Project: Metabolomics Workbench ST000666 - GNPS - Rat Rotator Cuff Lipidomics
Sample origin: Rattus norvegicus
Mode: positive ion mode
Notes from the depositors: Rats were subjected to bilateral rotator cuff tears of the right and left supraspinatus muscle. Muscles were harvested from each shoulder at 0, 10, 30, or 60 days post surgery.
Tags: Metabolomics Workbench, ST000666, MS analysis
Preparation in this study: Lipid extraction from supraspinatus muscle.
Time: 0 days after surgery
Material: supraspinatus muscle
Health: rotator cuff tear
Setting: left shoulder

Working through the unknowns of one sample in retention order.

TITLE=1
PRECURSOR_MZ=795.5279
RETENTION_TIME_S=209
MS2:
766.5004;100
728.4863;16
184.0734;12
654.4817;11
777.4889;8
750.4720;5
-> Best ion formula, uncertain: C43H76N2O9P+. This ion alone may not settle the call.
Peak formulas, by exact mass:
  766.5004 C42H73NO9P+ loss of CH3N
  750.4720 C41H69NO9P+ loss of C2H7N
  728.4863 C39H71NO9P+ loss of C4H5N

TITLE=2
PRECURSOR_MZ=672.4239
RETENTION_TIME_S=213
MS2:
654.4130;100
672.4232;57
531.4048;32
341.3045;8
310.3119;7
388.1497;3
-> Mass differences fit H2O to 654.4130, C2H8NO4P to 531.4048.

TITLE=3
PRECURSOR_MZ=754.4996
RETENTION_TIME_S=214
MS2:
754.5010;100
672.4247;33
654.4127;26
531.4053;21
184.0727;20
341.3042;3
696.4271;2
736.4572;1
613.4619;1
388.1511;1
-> Likely the lipid PS O-35:5 (C41H72NO9P, [M+H]+).
Peak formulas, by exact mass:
  754.5010 C41H73NO9P+ (precursor)
  696.4271 C37H63NO9P+ loss of C4H10
  672.4247 C35H63NO9P+ loss of C6H10
  654.4127 C35H61NO8P+
  531.4053 C33H55O5+
  341.3042 C21H41O3+

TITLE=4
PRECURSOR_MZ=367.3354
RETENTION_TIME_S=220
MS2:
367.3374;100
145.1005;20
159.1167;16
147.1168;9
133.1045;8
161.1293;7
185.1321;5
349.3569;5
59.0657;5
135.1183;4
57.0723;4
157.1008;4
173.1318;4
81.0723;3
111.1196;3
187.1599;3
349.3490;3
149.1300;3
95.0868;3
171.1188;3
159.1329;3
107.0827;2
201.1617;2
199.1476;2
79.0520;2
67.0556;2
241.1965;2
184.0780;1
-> Ion formula C27H43+; adduct and structure open.

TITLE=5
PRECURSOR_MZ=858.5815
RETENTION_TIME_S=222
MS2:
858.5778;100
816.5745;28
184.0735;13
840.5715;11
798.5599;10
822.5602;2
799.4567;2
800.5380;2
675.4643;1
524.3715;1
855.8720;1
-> Mass differences fit H2O to 840.5715, C2H2O to 816.5745, C2H4O2 to 798.5599.

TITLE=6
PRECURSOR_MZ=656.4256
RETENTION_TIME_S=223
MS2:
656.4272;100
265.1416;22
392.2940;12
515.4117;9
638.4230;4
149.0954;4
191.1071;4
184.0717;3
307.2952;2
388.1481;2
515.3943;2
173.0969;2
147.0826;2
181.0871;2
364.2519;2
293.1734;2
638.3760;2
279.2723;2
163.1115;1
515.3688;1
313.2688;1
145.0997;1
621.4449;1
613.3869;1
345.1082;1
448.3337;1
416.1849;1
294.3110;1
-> Best ion formula, uncertain: C35H63NO8P+.

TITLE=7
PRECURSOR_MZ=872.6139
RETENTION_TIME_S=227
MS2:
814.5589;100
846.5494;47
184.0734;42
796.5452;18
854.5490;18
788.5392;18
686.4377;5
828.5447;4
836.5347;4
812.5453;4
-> Best ion formula, uncertain: C51H87NO8P+.

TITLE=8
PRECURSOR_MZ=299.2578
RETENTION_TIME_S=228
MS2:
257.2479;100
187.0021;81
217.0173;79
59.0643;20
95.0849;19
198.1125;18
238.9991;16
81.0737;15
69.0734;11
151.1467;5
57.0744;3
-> Mass differences fit C2H2O to 257.2479. By mass alone: 95.0849 C7H11+.

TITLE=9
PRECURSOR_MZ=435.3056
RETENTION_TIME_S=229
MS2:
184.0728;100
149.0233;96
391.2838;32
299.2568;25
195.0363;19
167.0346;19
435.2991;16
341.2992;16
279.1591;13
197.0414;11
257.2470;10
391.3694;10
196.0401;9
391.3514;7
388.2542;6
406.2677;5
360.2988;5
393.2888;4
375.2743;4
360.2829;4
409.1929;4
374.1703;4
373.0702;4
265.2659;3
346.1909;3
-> Ranked ion formulas (unconfirmed): C24H44NaO5+ (score 0.18, explains 60%).

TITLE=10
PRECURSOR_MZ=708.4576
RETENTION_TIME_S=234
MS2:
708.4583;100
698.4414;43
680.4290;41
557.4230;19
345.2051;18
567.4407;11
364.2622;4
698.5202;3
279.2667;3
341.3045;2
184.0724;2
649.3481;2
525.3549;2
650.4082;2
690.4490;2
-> Best ion formula, uncertain: C39H67NO8P+.
Peak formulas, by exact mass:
  708.4583 C39H67NO8P+ (precursor)
  690.4490 C39H65NO7P+ loss of H2O
  680.4290 C37H63NO8P+ loss of C2H4
  567.4407 C37H59O4+
  341.3045 C21H41O3+

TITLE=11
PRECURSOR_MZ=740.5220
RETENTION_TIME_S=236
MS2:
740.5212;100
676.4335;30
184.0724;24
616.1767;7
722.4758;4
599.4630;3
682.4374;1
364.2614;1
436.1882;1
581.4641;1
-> Best ion formula, uncertain: C41H75NO8P+.

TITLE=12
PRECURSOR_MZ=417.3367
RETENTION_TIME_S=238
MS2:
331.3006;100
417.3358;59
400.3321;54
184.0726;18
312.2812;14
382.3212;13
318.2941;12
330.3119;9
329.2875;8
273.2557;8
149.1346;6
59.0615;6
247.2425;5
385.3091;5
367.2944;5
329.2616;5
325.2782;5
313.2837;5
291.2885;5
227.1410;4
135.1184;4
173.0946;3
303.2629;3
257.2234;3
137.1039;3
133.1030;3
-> Best ion formula, uncertain: C27H45O3+.
Peak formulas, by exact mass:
  417.3358 C27H45O3+ (precursor)
  400.3321 C27H44O2+•
  385.3091 C26H41O2+ loss of CH4O
  382.3212 C27H42O+•
  331.3006 C23H39O+ loss of C4H6O2
  312.2812 C23H36+•
  247.2425 C18H31+
Chance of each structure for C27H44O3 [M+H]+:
  0.34 Calcitriol, C=C1C(=CC=C2CCCC3(C)C2CCC3C(C)CCCC(C)(C)O)CC(O)CC1O
  0.14 Secalciferol, C=C1CCC(O)CC1=CC=C1CCCC2(C)C1CCC2C(C)CCC(O)C(C)(C)O
  0.04 Paricalcitol, CC(C=CC(C)C(C)(C)O)C1CCC2C(=CC=C3CC(O)CC(O)C3)CCCC21C
  0.03 Tacalcitol, C=C1C(=CC=C2CCCC3(C)C2CCC3C(C)CCC(O)C(C)C)CC(O)CC1O
  0.45 something else

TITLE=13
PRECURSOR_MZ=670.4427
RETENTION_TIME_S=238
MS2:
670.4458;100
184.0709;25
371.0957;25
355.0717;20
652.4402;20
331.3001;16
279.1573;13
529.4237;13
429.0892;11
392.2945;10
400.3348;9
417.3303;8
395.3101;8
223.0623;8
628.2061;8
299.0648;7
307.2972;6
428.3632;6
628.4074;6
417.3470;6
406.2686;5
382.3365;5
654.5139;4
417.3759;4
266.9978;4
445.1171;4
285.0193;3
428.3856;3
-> Best ion formula, uncertain: C36H65NO8P+.

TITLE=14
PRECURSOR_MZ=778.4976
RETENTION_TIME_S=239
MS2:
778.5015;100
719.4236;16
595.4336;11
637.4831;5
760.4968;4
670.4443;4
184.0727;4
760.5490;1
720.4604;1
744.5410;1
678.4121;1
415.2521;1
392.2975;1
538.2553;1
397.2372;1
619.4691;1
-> Mass differences fit C3H9N to 719.4236, C2H8NO4P to 637.4831.

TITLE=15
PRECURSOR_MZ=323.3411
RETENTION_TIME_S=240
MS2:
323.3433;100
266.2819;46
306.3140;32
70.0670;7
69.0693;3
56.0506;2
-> Best ion formula, uncertain: C21H43N2+.

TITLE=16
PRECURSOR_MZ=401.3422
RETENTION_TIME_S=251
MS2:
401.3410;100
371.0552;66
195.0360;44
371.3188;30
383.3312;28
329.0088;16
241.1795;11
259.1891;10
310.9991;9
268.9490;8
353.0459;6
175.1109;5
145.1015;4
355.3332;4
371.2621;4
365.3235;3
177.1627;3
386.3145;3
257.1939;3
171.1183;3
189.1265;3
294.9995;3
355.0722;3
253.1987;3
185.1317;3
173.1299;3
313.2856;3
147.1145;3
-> Mass differences fit H2O to 383.3312. By mass alone: 145.1015 C11H13+.

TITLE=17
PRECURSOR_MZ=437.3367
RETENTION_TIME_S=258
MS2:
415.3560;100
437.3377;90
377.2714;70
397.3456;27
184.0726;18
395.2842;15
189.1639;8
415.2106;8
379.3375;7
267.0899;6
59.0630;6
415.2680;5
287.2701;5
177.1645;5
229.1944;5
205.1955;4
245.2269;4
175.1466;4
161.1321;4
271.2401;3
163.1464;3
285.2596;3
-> Best ion formula, uncertain: C28H46NaO2+. This ion alone may not settle the call. Some main peaks are unassigned, so the spectrum may be mixed.

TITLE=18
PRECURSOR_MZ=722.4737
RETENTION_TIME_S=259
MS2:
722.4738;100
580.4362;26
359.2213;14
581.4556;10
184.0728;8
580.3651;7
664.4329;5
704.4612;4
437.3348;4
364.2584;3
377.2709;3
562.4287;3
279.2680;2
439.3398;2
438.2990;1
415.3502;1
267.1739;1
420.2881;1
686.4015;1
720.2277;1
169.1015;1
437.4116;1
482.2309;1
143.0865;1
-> Best ion formula, uncertain: C40H69NO8P+.
Peak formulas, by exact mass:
  722.4738 C40H69NO8P+ (precursor)
  704.4612 C40H67NO7P+ loss of H2O
  664.4329 C37H63NO7P+ loss of C3H6O
  581.4556 C38H61O4+
  439.3398 C26H47O5+
  420.2881 C21H43NO5P+
  279.2680 C19H35O+
  267.1739 C19H23O+

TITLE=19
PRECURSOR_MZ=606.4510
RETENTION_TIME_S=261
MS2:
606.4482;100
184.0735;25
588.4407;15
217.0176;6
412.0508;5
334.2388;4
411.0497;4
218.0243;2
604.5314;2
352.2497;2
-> Ion C32H65NO7P+, likely [M+H]+ of C32H64NO7P; structure open.
Peak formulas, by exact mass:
  606.4482 C32H65NO7P+ (precursor)
  588.4407 C32H63NO6P+ loss of H2O
